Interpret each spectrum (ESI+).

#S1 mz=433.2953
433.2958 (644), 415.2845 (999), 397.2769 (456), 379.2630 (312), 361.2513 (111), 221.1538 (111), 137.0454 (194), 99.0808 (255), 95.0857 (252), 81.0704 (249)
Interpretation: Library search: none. No formula scored well. Low-mass fragments fit 95.0857 C7H11+, 81.0704 C6H9+. RT = 5.7 min

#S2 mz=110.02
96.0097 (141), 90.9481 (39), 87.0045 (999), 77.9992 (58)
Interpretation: Reads as magnesium adduct ion (MgC2H4N3O+). RT = 5.7 min

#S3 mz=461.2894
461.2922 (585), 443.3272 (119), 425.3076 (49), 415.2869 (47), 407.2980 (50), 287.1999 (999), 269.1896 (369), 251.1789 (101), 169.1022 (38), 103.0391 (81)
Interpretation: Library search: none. No formula scored well. Low-mass fragments fit 103.0391 C4H7O3+. RT = 5.8 min

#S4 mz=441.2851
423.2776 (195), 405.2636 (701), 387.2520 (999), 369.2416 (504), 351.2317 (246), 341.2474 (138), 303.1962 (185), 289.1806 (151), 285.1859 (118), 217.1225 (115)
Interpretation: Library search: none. No formula scored well. RT = 5.7 min

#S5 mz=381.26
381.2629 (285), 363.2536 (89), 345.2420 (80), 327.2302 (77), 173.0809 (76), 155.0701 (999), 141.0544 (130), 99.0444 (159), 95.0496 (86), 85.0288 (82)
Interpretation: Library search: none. No formula scored well. Low-mass fragments fit 85.0288 C4H5O2+. RT = 5.7 min

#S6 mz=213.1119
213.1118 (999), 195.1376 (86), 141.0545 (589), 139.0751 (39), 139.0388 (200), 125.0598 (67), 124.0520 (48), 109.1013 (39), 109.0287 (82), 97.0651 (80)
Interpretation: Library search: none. No formula scored well. Low-mass fragments fit 109.1013 C8H13+. RT = 5.7 min

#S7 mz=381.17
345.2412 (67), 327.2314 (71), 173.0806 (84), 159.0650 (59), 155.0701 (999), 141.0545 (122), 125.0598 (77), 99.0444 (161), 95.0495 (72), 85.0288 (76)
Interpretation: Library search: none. No formula scored well. Low-mass fragments fit 85.0288 C4H5O2+. RT = 5.8 min

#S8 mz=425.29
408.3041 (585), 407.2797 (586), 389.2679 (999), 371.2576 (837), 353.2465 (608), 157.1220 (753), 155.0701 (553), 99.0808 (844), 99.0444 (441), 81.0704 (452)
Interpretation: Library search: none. No formula scored well. Low-mass fragments fit 81.0704 C6H9+. RT = 5.7 min

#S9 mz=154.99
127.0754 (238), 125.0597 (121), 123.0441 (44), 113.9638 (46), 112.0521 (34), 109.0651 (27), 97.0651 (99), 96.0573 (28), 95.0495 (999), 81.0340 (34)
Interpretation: Reads as iron adduct ion (FeC4H7N2O+). RT = 5.7 min

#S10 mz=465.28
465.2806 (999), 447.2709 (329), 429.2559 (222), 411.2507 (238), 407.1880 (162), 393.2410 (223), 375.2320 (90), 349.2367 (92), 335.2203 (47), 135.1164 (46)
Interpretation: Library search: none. No formula scored well. Low-mass fragments fit 135.1164 C10H15+. RT = 5.8 min

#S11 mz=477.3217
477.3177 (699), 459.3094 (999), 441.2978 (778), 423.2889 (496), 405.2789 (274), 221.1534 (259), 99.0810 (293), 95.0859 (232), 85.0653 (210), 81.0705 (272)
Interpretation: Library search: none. No formula scored well. Low-mass fragments fit 95.0859 C7H11+, 81.0705 C6H9+. RT = 5.6 min

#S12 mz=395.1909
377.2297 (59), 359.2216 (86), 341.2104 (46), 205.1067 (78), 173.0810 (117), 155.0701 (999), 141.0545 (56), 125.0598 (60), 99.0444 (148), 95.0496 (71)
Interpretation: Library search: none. No formula scored well. RT = 5.7 min

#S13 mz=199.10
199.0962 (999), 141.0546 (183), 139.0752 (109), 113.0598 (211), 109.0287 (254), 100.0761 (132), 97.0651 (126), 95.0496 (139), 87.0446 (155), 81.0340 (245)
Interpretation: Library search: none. No formula scored well. RT = 5.7 min

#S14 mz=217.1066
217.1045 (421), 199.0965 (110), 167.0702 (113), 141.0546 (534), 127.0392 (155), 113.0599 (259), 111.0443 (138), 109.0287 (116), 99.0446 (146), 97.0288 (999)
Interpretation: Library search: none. No formula scored well. RT = 5.8 min

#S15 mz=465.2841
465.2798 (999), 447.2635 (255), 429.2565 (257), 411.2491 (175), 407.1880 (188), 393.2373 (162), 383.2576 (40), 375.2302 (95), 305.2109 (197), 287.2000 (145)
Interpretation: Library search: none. No formula scored well. RT = 5.6 min

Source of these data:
Organism or sample type: Homo sapiens
MS platform: Q Exactive
Sample metadata: method: Q Exactive; material: feces
Study: AMG SeedGrant
